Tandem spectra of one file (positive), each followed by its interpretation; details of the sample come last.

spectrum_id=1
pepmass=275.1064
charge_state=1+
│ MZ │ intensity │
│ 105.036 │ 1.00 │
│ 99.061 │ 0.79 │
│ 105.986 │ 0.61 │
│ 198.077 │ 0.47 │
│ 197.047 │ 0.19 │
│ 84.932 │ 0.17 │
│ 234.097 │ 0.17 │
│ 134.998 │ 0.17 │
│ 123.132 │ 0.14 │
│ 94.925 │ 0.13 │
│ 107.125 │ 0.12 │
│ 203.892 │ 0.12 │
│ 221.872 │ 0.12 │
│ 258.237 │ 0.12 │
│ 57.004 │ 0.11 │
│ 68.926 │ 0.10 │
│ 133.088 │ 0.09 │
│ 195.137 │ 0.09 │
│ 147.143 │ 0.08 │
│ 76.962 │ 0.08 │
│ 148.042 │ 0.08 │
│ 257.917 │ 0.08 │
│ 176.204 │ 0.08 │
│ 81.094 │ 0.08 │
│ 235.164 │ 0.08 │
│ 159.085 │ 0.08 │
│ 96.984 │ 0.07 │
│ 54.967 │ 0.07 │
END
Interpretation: Composition C19H15O2+; not identified further. This scan alone may not settle the call. Some main peaks are unassigned, so the spectrum may be mixed. tR 775 s.

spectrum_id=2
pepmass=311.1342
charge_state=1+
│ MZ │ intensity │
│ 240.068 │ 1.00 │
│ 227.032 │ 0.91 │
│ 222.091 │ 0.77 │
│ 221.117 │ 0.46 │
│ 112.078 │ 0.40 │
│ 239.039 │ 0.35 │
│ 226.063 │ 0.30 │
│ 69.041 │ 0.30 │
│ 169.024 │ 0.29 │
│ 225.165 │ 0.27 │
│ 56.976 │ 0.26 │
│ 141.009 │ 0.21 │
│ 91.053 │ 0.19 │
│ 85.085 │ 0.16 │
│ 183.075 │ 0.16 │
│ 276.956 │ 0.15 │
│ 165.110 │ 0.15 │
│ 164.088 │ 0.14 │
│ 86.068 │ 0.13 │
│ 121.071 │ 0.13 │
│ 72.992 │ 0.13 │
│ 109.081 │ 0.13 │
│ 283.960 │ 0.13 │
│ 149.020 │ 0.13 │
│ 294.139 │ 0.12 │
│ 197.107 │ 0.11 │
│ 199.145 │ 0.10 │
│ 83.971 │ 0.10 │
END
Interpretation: Reads as siloxane background ion. This scan alone may not settle the call. tR 774 s.

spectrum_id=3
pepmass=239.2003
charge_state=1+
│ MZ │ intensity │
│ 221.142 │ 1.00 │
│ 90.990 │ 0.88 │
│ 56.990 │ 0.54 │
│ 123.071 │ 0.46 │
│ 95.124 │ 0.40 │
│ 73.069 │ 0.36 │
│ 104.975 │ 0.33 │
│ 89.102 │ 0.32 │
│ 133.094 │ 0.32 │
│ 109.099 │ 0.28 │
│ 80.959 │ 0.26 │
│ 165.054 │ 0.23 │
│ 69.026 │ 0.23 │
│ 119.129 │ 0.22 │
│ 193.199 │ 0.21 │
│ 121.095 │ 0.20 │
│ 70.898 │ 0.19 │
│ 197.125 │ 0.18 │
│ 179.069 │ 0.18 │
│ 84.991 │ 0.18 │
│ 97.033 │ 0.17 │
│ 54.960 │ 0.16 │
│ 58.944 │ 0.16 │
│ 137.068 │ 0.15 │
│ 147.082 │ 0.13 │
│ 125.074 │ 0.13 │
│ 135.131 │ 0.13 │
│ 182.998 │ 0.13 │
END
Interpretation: Tentative composition C15H27O2+. Some main peaks are unassigned, so the spectrum may be mixed. tR 775 s.

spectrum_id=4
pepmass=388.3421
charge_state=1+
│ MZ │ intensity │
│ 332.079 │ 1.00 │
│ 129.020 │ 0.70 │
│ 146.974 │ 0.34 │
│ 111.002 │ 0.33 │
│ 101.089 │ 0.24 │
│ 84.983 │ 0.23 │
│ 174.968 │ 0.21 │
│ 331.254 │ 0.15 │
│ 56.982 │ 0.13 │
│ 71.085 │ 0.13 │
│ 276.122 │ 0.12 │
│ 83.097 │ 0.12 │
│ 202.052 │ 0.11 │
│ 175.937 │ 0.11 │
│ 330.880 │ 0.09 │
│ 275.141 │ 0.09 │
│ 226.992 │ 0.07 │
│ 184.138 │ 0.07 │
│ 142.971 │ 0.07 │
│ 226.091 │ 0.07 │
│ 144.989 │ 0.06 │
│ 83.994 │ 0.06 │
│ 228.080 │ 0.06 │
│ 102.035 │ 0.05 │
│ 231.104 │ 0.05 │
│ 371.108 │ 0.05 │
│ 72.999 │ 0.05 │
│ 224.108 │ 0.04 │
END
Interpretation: Tentative composition C22H46NO4+. Some main peaks are unassigned, so the spectrum may be mixed. tR 775 s.

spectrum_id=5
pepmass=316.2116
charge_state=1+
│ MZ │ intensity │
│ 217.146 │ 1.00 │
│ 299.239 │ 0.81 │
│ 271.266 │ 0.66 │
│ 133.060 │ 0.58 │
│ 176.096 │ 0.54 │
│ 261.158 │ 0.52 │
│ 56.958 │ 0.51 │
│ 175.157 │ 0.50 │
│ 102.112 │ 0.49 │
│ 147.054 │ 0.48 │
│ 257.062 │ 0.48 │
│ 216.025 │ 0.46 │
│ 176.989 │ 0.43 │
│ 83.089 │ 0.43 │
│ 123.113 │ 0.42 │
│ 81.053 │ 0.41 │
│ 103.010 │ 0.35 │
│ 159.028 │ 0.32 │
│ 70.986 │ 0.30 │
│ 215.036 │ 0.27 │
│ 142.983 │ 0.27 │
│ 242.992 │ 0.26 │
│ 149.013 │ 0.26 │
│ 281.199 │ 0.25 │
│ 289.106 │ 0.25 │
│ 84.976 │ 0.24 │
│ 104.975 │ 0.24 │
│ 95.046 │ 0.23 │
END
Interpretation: Tentative composition C16H30NO5+. This scan alone may not settle the call. Some main peaks are unassigned, so the spectrum may be mixed. tR 775 s.

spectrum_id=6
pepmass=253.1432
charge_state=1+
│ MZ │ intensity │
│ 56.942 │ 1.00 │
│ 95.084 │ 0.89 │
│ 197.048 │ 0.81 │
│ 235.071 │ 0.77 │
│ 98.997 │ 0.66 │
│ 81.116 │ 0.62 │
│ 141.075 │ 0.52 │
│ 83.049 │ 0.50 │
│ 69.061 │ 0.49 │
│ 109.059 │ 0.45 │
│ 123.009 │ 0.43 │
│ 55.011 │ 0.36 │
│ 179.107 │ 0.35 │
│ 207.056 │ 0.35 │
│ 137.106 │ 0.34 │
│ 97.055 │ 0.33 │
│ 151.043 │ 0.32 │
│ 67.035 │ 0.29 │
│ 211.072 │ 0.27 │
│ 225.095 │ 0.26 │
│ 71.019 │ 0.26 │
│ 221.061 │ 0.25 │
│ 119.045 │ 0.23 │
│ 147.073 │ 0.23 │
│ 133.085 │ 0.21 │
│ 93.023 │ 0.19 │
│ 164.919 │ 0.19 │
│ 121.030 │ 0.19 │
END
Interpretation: No formula scored well. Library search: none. tR 775 s.

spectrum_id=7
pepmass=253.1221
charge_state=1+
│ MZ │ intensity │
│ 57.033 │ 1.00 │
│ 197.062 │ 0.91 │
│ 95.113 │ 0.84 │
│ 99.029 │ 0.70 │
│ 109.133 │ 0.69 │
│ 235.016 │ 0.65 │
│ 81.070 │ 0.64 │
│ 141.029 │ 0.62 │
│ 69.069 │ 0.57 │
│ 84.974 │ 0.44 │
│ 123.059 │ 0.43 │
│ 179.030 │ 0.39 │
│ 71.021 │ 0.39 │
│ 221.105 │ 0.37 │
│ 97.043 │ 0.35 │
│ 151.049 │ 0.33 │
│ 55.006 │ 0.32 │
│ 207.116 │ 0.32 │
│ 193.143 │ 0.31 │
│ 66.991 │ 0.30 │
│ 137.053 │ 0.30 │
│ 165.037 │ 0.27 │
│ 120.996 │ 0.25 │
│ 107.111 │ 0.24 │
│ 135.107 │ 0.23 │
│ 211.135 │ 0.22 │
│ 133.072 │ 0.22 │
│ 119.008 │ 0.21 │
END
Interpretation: Mass differences fit CH2O2 to 207.116. No formula scored well. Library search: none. tR 774 s.

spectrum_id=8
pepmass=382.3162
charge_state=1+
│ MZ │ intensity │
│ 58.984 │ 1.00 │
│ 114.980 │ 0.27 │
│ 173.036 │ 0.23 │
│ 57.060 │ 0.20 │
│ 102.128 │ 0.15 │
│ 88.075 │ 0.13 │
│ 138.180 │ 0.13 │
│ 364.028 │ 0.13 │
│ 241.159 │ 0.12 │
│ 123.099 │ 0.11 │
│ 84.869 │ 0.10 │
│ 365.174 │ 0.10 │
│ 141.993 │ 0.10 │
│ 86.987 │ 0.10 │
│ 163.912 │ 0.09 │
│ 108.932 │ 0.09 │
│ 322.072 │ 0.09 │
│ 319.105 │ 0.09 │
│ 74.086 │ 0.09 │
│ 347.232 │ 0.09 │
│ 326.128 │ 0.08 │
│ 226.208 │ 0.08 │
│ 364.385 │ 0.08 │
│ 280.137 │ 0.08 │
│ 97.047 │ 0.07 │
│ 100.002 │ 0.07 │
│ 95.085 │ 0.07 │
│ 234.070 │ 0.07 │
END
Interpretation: No formula scored well. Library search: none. tR 775 s.

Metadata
Species: Homo sapiens
Instrument: Orbitrap Eclipse
Method: MS/MS in quadrupole linear ion trap
Material: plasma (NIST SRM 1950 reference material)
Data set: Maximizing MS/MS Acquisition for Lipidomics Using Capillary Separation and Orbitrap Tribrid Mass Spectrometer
